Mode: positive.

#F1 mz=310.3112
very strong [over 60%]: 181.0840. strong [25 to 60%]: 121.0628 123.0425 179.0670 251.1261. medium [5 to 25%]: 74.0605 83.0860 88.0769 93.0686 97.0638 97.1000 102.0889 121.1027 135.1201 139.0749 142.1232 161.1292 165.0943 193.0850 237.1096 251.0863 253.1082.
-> Best ion formula, uncertain: C20H40NO+. A better scan would help confirm this. Some main peaks are unassigned, so the spectrum may be mixed. RT 549 s.

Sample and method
Source: Ceratotherium simum simum
Mass spectrometer: maXis
Preparation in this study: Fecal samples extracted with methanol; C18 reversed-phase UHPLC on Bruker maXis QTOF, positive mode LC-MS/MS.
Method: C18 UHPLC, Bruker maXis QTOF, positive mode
Material: feces
Extract: methanol
Dataset: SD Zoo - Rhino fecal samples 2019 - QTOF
Keywords: rhino, transition, fecal metabolome
